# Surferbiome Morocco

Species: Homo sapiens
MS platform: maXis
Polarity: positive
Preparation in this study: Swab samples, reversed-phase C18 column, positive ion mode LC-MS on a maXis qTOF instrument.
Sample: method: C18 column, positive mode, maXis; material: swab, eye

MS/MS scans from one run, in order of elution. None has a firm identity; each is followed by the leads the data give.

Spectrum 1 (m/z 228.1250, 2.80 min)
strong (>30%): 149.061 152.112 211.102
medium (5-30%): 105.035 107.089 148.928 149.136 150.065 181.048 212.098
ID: Ion formula probably C11H18NO4+. Much of the strong signal is not assigned to this ion.

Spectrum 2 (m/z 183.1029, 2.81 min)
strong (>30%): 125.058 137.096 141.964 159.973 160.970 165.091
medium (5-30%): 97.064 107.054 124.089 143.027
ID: C10H15O3+; most likely C10H14O3 as [M+H]+. No structure assigned. Much of the strong signal is not assigned to this ion.

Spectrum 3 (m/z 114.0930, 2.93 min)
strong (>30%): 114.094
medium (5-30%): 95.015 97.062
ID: Ion formula probably C6H12NO+. This scan alone may not settle the call.

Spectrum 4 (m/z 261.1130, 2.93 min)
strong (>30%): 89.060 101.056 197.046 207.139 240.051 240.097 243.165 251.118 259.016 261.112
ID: Ion formula probably C13H18NaO4+. Another ion of the same compound would help confirm this. Much of the strong signal is not assigned to this ion.

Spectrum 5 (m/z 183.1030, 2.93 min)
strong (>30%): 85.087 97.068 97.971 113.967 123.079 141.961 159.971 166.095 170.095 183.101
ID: Ion formula probably C10H15O3+. This scan alone may not settle the call. Much of the strong signal is not assigned to this ion.

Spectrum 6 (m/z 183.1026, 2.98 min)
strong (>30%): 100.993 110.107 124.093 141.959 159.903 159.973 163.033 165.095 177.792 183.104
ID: Ion formula probably C10H15O3+. Much of the strong signal is not assigned to this ion.

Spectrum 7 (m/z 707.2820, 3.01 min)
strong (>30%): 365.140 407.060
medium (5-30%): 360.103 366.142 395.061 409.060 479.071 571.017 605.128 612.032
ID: [2M+Na]+ of C20H22O5; a weak lead is Di(propylene glycol) dibenzoate, CC(COCC(C)OC(=O)c1ccccc1)OC(=O)c1ccccc1 or something close to it. Another ion of the same compound would help confirm this. Estimated probability 0.53.

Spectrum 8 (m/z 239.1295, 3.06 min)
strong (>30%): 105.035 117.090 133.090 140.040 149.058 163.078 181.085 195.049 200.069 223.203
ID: Ion formula probably C13H19O4+. This scan alone may not settle the call. Much of the strong signal is not assigned to this ion.

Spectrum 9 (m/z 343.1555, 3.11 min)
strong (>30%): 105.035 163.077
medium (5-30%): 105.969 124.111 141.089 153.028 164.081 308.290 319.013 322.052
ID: [M+H]+ of C20H22O5; a weak lead is Di(propylene glycol) dibenzoate, CC(COCC(C)OC(=O)c1ccccc1)OC(=O)c1ccccc1 or something close to it. This scan alone may not settle the call. Estimated probability 0.69.
Possible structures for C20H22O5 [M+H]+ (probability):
Di(propylene glycol) dibenzoate, CC(COCC(C)OC(=O)c1ccccc1)OC(=O)c1ccccc1: 39%
2-(2-benzoyloxypropoxy)propyl benzoate, CC(COC(=O)c1ccccc1)OCC(C)OC(=O)c1ccccc1: 5%
3-(3-benzoyloxypropoxy)propyl benzoate, O=C(OCCCOCCCOC(=O)c1ccccc1)c1ccccc1: 5%
none of these: 51%

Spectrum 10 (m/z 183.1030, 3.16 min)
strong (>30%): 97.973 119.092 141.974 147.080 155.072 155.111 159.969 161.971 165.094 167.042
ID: Ion formula probably C10H15O3+. This scan alone may not settle the call. Much of the strong signal is not assigned to this ion.

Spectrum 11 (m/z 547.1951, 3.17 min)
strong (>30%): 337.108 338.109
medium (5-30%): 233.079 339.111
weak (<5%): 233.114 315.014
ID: Ranked ion formulas (unconfirmed): C26H31N2O11+, score 0.09.

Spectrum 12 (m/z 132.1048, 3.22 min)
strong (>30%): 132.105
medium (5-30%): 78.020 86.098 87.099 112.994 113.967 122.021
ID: Losses from the precursor: CH2O2 to 86.098. Fragments with one fitting formula: 86.098 C5H12N+.

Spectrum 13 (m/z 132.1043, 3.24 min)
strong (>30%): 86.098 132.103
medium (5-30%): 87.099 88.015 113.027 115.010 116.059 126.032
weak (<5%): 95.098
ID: C6H14NO2+; most likely C6H13NO2 as [M+H]+. No structure assigned. Class: Carboxylic acids and derivatives. This scan alone may not settle the call. Estimated probability 0.87.
Possible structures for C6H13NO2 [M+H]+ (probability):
Leucine, CC(C)CC(N)C(=O)O: 21%
none of these: 79%

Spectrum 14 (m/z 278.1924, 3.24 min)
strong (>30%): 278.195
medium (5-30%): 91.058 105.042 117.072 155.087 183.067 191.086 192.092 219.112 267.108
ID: Ion formula probably C20H24N+. Much of the strong signal is not assigned to this ion.

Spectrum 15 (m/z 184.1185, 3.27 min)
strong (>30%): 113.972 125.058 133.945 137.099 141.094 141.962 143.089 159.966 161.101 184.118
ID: Unknown.

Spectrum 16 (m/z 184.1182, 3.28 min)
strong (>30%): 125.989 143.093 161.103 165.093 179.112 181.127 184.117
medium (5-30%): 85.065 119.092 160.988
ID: No confident match or formula.

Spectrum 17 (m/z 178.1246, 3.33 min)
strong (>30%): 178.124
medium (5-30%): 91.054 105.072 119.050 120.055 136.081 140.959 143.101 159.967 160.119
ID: Fragments: 119.050 C8H7O+, 91.054 C7H7+. Ion formula probably C11H16NO+.

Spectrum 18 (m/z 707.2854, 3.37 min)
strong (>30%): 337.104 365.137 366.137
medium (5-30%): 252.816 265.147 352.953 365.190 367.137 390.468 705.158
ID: [2M+Na]+ of C20H22O5; a weak lead is Di(propylene glycol) dibenzoate, CC(COCC(C)OC(=O)c1ccccc1)OC(=O)c1ccccc1 or something close to it. Another ion of the same compound would help confirm this. Estimated probability 0.53.

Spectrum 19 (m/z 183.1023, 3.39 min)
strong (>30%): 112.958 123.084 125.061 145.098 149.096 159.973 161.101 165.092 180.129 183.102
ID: Ion formula probably C10H15O3+. Much of the strong signal is not assigned to this ion.

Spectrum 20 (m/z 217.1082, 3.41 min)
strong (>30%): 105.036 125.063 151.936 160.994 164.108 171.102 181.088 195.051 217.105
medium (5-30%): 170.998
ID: Losses from the precursor: 2 H2O to 181.088, CH2O2 to 171.102.

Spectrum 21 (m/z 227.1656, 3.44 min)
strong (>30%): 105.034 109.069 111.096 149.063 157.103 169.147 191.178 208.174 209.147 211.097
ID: Ion formula probably C13H23O3+. This scan alone may not settle the call. Much of the strong signal is not assigned to this ion.

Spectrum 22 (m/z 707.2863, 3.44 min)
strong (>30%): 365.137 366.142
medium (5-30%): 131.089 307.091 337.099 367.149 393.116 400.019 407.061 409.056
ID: [2M+Na]+ of C20H22O5; a weak lead is Di(propylene glycol) dibenzoate, CC(COCC(C)OC(=O)c1ccccc1)OC(=O)c1ccccc1 or something close to it. Another ion of the same compound would help confirm this. Estimated probability 0.55.

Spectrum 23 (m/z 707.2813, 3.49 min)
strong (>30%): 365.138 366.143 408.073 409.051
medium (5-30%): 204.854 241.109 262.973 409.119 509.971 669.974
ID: Ion formula probably C40H44NaO10+. Another ion of the same compound would help confirm this.

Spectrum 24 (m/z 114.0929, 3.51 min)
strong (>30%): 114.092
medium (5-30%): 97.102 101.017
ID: Ion formula probably C6H12NO+. Another ion of the same compound would help confirm this.

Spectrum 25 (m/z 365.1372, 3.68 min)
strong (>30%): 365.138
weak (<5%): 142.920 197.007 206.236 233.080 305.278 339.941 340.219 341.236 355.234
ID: Ion formula probably C20H22NaO5+. Another ion of the same compound would help confirm this.

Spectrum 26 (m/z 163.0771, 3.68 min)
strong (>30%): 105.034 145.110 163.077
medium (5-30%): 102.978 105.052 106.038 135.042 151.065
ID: Ion formula probably C10H11O2+. Much of the strong signal is not assigned to this ion.

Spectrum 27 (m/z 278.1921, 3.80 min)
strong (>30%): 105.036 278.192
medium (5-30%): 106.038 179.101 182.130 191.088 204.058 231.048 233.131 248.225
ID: The ion is C20H24N+. This scan alone may not settle the call.

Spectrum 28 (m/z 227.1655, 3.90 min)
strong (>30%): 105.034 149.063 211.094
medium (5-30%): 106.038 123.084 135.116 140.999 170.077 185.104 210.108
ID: Ion formula probably C13H23O3+. This spectrum alone may not be enough to confirm it. Much of the strong signal is not assigned to this ion.

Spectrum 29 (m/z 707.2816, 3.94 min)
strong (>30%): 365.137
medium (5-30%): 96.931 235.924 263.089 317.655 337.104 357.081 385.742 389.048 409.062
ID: Ranked ion formulas (unconfirmed): C31H47O18+, score 0.21.

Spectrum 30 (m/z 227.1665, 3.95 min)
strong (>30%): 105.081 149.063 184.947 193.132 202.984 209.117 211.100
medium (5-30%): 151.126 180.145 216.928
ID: Ion formula probably C13H23O3+. This scan alone may not settle the call. Much of the strong signal is not assigned to this ion.

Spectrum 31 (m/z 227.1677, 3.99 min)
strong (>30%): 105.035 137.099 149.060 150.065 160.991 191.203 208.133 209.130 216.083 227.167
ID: Ion formula probably C13H23O3+. This scan alone may not settle the call. Much of the strong signal is not assigned to this ion.

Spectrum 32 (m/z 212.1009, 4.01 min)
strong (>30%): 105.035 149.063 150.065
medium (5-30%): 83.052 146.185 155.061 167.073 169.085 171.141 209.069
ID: Fragments with one fitting formula: 83.052 C5H7O+.

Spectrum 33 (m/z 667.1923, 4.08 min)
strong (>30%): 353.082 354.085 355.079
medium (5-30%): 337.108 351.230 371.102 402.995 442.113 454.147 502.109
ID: Ranked ion formulas (unconfirmed): C22H39N2O19S+, score 0.11.

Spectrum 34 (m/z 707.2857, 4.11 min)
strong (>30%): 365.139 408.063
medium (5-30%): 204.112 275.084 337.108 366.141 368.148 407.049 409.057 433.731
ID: Ion formula probably C40H44NaO10+. Another ion of the same compound would help confirm this. Estimated probability 0.56.
